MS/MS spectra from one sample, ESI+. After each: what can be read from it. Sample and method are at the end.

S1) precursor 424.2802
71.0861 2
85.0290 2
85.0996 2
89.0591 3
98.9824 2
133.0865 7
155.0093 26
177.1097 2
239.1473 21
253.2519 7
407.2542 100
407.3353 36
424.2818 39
Precursor loses NH3 to 407.2542. Small ions: 133.0865 C6H13O3+. No formula scored well. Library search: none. RT 1.7 min.

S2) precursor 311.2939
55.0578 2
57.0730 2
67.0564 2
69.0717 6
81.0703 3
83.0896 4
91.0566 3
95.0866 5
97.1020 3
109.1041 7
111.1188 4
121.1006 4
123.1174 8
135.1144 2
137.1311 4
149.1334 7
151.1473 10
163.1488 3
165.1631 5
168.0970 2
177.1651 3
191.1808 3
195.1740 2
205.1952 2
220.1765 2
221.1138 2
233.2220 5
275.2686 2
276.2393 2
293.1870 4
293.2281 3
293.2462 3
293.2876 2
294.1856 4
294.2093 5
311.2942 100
Ion formula C20H39O2+; adduct and structure open. RT 1.8 min.

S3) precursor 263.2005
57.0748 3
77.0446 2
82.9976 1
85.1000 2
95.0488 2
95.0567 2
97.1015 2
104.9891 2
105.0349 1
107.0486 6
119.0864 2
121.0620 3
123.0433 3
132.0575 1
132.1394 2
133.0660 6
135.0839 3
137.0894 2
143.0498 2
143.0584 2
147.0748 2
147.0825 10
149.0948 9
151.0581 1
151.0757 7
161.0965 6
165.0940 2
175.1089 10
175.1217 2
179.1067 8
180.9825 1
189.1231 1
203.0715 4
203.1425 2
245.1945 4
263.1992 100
Ion formula C17H27O2+; adduct and structure open. A better scan would help confirm this. RT 1.8 min.

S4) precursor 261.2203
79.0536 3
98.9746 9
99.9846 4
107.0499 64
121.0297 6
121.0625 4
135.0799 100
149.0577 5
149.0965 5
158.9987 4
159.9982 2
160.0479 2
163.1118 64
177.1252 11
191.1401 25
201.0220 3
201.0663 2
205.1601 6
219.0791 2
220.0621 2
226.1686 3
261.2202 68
Tentative formulas, best first: C18H29O+, score 0.92. Under C18H29O+: main product ions: 163.1118 C11H15O+, 149.0965 C10H13O+, 135.0799 C9H11O+, 107.0499 C7H7O+. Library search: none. RT 1.8 min.

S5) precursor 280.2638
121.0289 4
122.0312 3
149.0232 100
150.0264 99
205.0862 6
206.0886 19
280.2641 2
Tentative composition C18H34NO+. Another ion of the same compound would help confirm this. Some main peaks are unassigned, so the spectrum may be mixed. RT 1.8 min.

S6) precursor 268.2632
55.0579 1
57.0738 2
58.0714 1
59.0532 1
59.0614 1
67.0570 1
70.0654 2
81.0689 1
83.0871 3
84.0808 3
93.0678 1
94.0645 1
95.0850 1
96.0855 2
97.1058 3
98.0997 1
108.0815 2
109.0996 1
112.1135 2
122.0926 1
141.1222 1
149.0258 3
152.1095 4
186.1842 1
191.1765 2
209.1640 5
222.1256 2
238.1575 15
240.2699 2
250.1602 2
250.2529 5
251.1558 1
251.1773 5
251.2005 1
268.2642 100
Tentative composition C17H34NO+. RT 1.9 min.

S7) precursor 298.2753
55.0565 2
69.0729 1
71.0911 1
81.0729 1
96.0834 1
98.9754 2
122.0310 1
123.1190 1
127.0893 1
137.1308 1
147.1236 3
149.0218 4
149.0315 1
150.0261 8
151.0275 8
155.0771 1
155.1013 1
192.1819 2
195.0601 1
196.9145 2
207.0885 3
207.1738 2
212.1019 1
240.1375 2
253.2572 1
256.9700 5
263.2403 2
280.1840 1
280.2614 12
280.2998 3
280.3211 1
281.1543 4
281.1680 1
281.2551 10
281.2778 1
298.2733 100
Ion formula C18H36NO2+; adduct and structure open. A better scan would help confirm this. RT 1.9 min.

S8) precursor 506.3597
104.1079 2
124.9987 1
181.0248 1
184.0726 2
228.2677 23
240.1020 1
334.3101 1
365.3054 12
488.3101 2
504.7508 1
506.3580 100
Tentative composition C26H53NO6P+. A better scan would help confirm this. Confidence 0.70. RT 2.0 min.
Assigned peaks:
124.9987 C2H6O4P+
181.0248 C5H10O5P+
184.0726 C5H15NO4P+
228.2677 C15H34N+
365.3054 C23H41O3+
506.3580 precursor

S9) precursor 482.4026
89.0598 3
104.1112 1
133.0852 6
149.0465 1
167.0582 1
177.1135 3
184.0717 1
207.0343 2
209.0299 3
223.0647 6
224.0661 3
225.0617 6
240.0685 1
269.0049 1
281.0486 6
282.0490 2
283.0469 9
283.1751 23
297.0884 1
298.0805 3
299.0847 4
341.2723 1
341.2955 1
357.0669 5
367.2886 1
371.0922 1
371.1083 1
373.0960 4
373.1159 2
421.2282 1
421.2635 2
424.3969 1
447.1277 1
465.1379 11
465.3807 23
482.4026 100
Ion formula C25H56NO7+; adduct and structure open. A better scan would help confirm this. RT 2.1 min.

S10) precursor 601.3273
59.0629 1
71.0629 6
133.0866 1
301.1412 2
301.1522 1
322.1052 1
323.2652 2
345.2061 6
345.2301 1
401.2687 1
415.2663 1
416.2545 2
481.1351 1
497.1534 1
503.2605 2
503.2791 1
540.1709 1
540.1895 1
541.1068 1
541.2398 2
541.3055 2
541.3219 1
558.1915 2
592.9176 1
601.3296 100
Precursor loses C2H4O2 to 541.3055. Small ions: 133.0866 C6H13O3+. No formula scored well. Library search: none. RT 2.2 min.

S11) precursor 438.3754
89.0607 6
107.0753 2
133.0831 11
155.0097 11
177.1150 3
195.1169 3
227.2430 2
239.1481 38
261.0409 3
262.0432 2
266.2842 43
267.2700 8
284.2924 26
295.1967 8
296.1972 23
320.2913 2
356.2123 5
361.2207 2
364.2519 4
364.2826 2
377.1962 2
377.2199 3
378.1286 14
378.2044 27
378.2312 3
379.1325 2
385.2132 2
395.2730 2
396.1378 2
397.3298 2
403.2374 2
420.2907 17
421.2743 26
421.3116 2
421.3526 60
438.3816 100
C23H52NO6+; most likely C23H48O6 as [M+NH4]+. No structure assigned. RT 2.2 min.

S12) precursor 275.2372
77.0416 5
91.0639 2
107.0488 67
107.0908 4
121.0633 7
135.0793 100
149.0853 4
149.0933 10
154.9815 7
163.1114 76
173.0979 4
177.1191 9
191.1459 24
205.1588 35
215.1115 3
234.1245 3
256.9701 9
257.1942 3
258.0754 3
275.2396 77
Tentative formulas, best first: C19H31O+, score 0.80. Under C19H31O+: main product ions: 205.1588 C14H21O+, 163.1114 C11H15O+, 135.0793 C9H11O+, 107.0488 C7H7O+. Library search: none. RT 2.2 min.

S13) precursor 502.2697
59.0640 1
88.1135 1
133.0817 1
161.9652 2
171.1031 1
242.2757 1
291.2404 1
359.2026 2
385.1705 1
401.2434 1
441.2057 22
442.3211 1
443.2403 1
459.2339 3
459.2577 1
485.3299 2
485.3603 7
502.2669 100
Tentative composition C23H46KNO6P+. Another ion of the same compound would help confirm this. Confidence 0.53. RT 2.2 min.

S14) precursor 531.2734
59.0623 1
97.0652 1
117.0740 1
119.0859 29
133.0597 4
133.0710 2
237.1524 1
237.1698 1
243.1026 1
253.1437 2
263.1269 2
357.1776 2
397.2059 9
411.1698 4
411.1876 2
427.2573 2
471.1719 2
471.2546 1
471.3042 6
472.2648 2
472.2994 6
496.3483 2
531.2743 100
Tentative composition C33H39O6+. Another ion of the same compound would help confirm this. RT 2.2 min.

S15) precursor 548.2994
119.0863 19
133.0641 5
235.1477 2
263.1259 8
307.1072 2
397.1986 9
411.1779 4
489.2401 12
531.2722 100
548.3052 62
Precursor loses NH3 to 531.2722. Small ions: 119.0863 C9H11+. Tentative formulas, best first: C25H46N3O8S+, score 0.34. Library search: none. RT 2.2 min.

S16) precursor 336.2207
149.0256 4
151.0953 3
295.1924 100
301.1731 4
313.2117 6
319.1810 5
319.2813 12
Tentative formulas, best first: C16H34NO4S+, score 0.24. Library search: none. RT 2.3 min.

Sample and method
Source: Mus musculus
Sample metadata: strain: C57BL/6; material: dorsal root ganglia; treatment: high-fat diet plus streptozotocin; time: 16 weeks of age
Title: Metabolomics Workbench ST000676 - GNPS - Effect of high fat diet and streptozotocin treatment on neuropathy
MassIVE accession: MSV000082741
